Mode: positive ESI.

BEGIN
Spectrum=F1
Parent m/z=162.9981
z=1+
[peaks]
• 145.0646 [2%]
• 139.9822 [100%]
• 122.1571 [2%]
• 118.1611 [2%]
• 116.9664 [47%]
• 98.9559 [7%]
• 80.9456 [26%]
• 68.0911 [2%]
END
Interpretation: Reads as inorganic or metal-containing ion. Confidence 0.80. It comes off at 4.1 min.

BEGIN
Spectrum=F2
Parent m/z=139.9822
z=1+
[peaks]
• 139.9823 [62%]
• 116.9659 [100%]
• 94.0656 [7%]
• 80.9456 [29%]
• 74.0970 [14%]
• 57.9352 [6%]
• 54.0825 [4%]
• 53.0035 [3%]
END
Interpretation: Reads as inorganic or metal-containing ion. Confidence 0.80. It comes off at 3.3 min.

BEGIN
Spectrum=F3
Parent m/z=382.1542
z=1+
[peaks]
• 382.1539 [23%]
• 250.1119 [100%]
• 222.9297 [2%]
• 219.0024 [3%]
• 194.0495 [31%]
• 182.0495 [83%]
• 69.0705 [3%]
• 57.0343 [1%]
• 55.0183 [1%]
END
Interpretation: [M+H]+ of C16H23N5O4S, probably CSc1nc(NCC=C(C)C)c2ncn(C3OC(CO)C(O)C3O)c2n1. Confidence 0.78. It comes off at 4.0 min.
Structure candidates for C16H23N5O4S [M+H]+, most likely first: 78% CSc1nc(NCC=C(C)C)c2ncn(C3OC(CO)C(O)C3O)c2n1; 22% not listed

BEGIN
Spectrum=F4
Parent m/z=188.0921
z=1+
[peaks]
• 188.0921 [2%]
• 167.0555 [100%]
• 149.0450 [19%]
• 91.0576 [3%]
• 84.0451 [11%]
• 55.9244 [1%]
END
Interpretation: Reads as siloxane background ion. Confidence 0.95. It comes off at 3.2 min.

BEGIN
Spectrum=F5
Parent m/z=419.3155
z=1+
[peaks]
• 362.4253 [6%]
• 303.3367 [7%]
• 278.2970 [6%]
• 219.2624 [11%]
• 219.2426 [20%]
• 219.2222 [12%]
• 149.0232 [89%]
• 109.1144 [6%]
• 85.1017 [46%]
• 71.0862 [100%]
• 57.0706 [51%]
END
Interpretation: Likely formula C26H42O4 ([M+H]+, ion C26H43O4+). Confidence 0.96. It comes off at 3.3 min.
Structure candidates for C26H42O4 [M+H]+, most likely first: 30% Diisononyl phthalate, CC(C)CCCCCCOC(=O)c1ccccc1C(=O)OCCCCCCC(C)C; 5% Bis(3,5,5-trimethylhexyl) phthalate, CC(CCOC(=O)c1ccccc1C(=O)OCCC(C)CC(C)(C)C)CC(C)(C)C; 3% bis(2,4-dimethylheptyl) benzene-1,2-dicarboxylate, CCCC(C)CC(C)COC(=O)c1ccccc1C(=O)OCC(C)CC(C)CCC; 62% not listed
Fragment ions: 149.0232 C8H5O3+; 85.1017 C6H13+; 71.0862 C5H11+; 57.0706 C4H9+

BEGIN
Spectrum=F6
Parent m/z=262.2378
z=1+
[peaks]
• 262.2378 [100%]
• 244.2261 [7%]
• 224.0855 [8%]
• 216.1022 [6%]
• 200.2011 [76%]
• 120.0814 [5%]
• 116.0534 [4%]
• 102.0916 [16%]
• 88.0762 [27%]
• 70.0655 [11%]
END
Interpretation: Tentatively 2-[2-(2-hydroxyethoxy)ethyl-octylamino]ethanol, CCCCCCCCN(CCO)CCOCCO (C14H31NO3, [M+H]+). Class: Organonitrogen compounds. Confidence 0.69. It comes off at 2.5 min.
Structure candidates for C14H31NO3 [M+H]+, most likely first: 69% 2-[2-(2-hydroxyethoxy)ethyl-octylamino]ethanol, CCCCCCCCN(CCO)CCOCCO; 31% not listed
Fragment ions: 262.2378 C14H32NO3+ (precursor); 200.2011 C12H26NO+ (loss of C2H6O2); 102.0916 C5H12NO+; 88.0762 C4H10NO+; 70.0655 C4H8N+

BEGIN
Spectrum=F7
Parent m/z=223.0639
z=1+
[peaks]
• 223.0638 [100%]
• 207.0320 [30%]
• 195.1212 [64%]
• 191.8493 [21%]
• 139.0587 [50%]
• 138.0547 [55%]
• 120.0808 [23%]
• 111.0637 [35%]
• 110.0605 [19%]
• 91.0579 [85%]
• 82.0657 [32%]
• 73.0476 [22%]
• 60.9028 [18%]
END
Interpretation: Reads as siloxane background ion. A better scan would help confirm this. Confidence 0.93. It comes off at 3.1 min.

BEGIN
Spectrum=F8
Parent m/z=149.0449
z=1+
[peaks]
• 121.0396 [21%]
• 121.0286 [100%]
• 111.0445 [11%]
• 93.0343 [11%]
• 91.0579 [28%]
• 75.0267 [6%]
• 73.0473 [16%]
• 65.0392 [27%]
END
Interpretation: Fragments with one fitting formula: 111.0445 C6H7O2+. It comes off at 4.2 min.

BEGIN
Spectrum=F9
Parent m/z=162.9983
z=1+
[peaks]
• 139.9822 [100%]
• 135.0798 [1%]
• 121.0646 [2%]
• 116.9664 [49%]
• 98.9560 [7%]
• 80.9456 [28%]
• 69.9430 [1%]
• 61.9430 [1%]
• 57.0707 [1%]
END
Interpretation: Reads as inorganic or metal-containing ion. Confidence 0.80. It comes off at 2.9 min.

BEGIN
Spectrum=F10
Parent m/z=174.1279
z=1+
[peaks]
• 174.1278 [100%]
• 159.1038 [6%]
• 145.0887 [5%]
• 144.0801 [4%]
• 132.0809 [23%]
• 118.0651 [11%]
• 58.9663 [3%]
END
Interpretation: [M+H]+ of C12H15N, probably 2,2,4-Trimethyl-1,2-dihydroquinoline, CC1=CC(C)(C)Nc2ccccc21. Confidence 0.85. It comes off at 2.8 min.
Structure candidates for C12H15N [M+H]+, most likely first: 85% 2,2,4-Trimethyl-1,2-dihydroquinoline, CC1=CC(C)(C)Nc2ccccc21; 15% not listed
Fragment ions: 174.1278 C12H16N+ (precursor); 159.1038 C11H13N+•; 145.0887 C10H11N+•; 132.0809 C9H10N+ (loss of C3H6); 118.0651 C8H8N+ (loss of C4H8)

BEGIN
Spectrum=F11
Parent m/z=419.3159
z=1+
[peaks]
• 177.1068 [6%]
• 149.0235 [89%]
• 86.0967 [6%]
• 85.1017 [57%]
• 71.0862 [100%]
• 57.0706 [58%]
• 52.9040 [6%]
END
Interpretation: Likely formula C26H42O4 ([M+H]+, ion C26H43O4+). Confidence 0.98. It comes off at 2.6 min.
Structure candidates for C26H42O4 [M+H]+, most likely first: 30% Diisononyl phthalate, CC(C)CCCCCCOC(=O)c1ccccc1C(=O)OCCCCCCC(C)C; 5% Bis(3,5,5-trimethylhexyl) phthalate, CC(CCOC(=O)c1ccccc1C(=O)OCCC(C)CC(C)(C)C)CC(C)(C)C; 3% bis(2,4-dimethylheptyl) benzene-1,2-dicarboxylate, CCCC(C)CC(C)COC(=O)c1ccccc1C(=O)OCC(C)CC(C)CCC; 62% not listed
Fragment ions: 149.0235 C8H5O3+; 85.1017 C6H13+; 71.0862 C5H11+; 57.0706 C4H9+

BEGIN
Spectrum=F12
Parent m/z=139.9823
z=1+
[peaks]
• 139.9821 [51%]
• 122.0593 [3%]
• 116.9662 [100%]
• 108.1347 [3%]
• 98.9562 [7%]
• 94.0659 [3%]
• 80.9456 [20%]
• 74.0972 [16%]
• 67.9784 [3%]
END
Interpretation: Reads as inorganic or metal-containing ion. Confidence 0.80. It comes off at 2.7 min.

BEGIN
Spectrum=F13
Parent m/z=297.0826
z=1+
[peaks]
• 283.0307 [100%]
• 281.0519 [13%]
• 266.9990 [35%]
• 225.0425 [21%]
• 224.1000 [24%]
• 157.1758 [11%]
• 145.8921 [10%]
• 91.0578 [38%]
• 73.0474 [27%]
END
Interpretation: Probably not a sample metabolite as such: iron adduct ion, FeC10H25O4S+. Confidence 0.68. It comes off at 2.9 min.

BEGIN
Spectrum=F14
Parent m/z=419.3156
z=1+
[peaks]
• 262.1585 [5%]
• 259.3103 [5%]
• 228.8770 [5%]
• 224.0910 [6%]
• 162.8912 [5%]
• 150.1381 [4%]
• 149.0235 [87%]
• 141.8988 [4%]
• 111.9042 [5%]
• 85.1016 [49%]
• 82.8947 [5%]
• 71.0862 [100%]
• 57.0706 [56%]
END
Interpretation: Likely formula C26H42O4 ([M+H]+, ion C26H43O4+). Confidence 0.96. It comes off at 3.9 min.
Structure candidates for C26H42O4 [M+H]+, most likely first: 30% Diisononyl phthalate, CC(C)CCCCCCOC(=O)c1ccccc1C(=O)OCCCCCCC(C)C; 5% Bis(3,5,5-trimethylhexyl) phthalate, CC(CCOC(=O)c1ccccc1C(=O)OCCC(C)CC(C)(C)C)CC(C)(C)C; 3% bis(2,4-dimethylheptyl) benzene-1,2-dicarboxylate, CCCC(C)CC(C)COC(=O)c1ccccc1C(=O)OCC(C)CC(C)CCC; 62% not listed
Fragment ions: 149.0235 C8H5O3+; 85.1016 C6H13+; 71.0862 C5H11+; 57.0706 C4H9+

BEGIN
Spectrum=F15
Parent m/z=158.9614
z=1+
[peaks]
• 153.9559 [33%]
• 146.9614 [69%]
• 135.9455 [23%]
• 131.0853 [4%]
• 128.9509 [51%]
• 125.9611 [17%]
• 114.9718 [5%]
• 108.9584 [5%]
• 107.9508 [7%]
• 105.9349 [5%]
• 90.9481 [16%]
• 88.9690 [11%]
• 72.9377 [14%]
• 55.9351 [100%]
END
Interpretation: Reads as inorganic or metal-containing ion. Confidence 0.80. It comes off at 3.5 min.

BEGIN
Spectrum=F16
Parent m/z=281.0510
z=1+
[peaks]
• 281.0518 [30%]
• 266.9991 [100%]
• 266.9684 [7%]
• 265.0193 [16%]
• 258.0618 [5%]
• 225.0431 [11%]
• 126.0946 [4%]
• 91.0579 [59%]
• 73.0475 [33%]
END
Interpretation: Reads as siloxane background ion. Confidence 0.95. It comes off at 4.2 min.

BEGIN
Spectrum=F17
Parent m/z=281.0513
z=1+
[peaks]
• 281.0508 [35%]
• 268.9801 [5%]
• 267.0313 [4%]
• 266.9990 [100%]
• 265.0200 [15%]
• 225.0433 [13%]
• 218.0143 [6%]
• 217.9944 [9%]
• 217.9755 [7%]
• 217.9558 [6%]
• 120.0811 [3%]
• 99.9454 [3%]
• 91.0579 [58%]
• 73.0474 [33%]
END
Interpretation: Reads as siloxane background ion. Confidence 0.95. It comes off at 2.7 min.

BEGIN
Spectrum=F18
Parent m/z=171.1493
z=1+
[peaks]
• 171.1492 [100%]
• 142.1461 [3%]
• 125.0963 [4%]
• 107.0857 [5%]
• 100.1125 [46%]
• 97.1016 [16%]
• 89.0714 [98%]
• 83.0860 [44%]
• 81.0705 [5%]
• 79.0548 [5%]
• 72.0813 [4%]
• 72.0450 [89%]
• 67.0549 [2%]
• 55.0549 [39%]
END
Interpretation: Likely formula C9H18N2O ([M+H]+, ion C9H19N2O+). Confidence 0.75. It comes off at 2.8 min.
Fragment ions: 171.1492 C9H19N2O+ (precursor); 107.0857 C8H11+ (loss of CH8N2O); 100.1125 C6H14N+ (loss of C3H5NO); 97.1016 C7H13+ (loss of C2H6N2O); 89.0714 C3H9N2O+ (loss of C6H10); 83.0860 C6H11+ (loss of C3H8N2O); 81.0705 C6H9+ (loss of C3H10N2O); 79.0548 C6H7+ (loss of C3H12N2O); 72.0450 C3H6NO+ (loss of C6H13N); 55.0549 C4H7+

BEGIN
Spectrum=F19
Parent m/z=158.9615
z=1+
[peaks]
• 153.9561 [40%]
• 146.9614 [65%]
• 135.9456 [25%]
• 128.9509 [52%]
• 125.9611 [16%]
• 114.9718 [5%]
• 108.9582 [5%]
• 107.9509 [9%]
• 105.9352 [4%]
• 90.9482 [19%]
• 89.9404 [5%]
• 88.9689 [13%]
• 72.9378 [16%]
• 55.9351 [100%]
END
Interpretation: Reads as inorganic or metal-containing ion. Confidence 0.80. It comes off at 3.1 min.

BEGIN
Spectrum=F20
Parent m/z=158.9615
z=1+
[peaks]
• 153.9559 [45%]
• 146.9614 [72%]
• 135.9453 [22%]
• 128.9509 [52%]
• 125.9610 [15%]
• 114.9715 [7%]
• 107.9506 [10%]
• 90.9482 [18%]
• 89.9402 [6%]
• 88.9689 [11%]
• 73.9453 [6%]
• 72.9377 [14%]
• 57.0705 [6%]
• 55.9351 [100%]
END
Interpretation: Reads as inorganic or metal-containing ion. Confidence 0.80. It comes off at 2.5 min.

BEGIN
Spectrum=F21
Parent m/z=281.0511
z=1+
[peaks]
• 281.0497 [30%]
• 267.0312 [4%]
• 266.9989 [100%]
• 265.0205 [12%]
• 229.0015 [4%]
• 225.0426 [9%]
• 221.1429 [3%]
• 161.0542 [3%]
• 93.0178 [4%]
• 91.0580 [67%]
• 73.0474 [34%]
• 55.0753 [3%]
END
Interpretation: Reads as siloxane background ion. Confidence 0.95. It comes off at 3.2 min.

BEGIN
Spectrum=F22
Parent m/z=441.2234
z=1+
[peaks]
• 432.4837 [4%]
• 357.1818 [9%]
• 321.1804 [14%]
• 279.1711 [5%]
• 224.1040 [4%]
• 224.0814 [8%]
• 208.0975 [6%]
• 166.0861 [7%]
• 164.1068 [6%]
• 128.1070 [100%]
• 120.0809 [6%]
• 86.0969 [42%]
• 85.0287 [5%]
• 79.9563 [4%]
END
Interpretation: Likely formula C21H32N2O8 ([M+H]+, ion C21H33N2O8+). Class: Carboxylic acids and derivatives. Confidence 0.88. It comes off at 2.6 min.
Structure candidates for C21H32N2O8 [M+H]+, most likely first: 11% CC(C)CC(NC1OC(CO)C(O)C(O)C1O)C(=O)NC(Cc1ccccc1)C(=O)O (in silico); 89% not listed
Fragment ions: 357.1818 C20H25N2O4+ (loss of CH8O4); 321.1804 C17H25N2O4+; 279.1711 C15H23N2O3+; 208.0975 C11H14NO3+; 166.0861 C9H12NO2+; 164.1068 C10H14NO+; 128.1070 C7H14NO+; 120.0809 C8H10N+; 86.0969 C5H12N+; 85.0287 C4H5O2+

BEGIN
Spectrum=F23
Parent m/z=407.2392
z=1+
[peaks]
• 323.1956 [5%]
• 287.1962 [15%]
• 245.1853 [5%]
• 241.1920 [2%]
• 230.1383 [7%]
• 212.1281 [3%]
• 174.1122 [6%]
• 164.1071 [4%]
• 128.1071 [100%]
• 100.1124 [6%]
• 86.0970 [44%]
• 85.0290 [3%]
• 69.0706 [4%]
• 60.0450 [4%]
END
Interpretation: Fragments with one fitting formula: 128.1071 C7H14NO+, 100.1124 C6H14N+, 86.0970 C5H12N+. Commonly read as 86.0970 (leucine or isoleucine immonium), though other structures fit. Formula candidates: C18H35N2O8+ (score 0.47, explains 78%). It comes off at 2.5 min.

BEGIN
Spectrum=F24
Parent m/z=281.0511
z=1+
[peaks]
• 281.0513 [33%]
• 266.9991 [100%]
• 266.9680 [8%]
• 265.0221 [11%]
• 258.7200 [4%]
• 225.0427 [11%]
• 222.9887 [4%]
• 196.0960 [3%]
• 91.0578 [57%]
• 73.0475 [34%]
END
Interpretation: Reads as siloxane background ion. Confidence 0.95. It comes off at 3.6 min.

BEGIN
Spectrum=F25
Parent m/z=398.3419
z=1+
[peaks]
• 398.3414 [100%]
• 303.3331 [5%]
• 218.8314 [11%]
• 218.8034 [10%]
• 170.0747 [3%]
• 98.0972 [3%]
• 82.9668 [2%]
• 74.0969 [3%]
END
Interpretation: Fragments with one fitting formula: 98.0972 C6H12N+, 74.0969 C4H12N+. It comes off at 3.9 min.

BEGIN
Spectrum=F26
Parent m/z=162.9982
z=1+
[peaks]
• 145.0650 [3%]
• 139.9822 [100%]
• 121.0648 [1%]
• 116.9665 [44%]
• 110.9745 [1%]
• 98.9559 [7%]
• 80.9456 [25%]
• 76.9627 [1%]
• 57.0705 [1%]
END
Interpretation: Reads as inorganic or metal-containing ion. Confidence 0.80. It comes off at 3.5 min.

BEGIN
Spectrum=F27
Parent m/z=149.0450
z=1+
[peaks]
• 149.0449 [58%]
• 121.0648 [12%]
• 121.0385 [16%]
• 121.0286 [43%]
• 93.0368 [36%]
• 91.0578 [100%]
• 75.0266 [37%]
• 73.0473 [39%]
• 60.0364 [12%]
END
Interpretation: Best ion formula, uncertain: C5H9O5+. A better scan would help confirm this. Some main peaks are unassigned, so the spectrum may be mixed. It comes off at 3.7 min.

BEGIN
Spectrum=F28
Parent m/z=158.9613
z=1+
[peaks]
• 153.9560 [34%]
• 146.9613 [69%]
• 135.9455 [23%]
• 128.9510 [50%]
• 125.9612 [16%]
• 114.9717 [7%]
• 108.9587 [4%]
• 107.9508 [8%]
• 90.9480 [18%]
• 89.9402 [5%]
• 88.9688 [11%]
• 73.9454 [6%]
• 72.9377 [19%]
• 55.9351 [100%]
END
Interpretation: Reads as inorganic or metal-containing ion. Confidence 0.80. It comes off at 4.1 min.

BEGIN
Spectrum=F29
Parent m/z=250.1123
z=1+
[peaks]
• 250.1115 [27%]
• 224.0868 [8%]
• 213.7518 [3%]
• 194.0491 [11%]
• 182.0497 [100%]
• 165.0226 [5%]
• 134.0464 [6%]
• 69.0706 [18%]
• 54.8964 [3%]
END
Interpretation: Tentatively N-(3-methylbut-2-enyl)-2-methylsulfanyl-7H-purin-6-amine, CSc1nc(NCC=C(C)C)c2[nH]cnc2n1 (C11H15N5S, [M+H]+). Confidence 0.61. It comes off at 3.7 min.
Structure candidates for C11H15N5S [M+H]+, most likely first: 61% N-(3-methylbut-2-enyl)-2-methylsulfanyl-7H-purin-6-amine, CSc1nc(NCC=C(C)C)c2[nH]cnc2n1; 39% not listed
Fragment ions: 250.1115 C11H16N5S+ (precursor); 194.0491 C7H8N5S+ (loss of C4H8); 182.0497 C6H8N5S+ (loss of C5H8); 165.0226 C6H5N4S+ (loss of C5H11N); 134.0464 C5H4N5+; 69.0706 C5H9+

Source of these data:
The study covers: Botrytis cinerea, Bacillus subtilis
MS platform: Q Exactive HF
Method: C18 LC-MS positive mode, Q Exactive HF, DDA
Title: Botrytis-Bacillus - Interaction
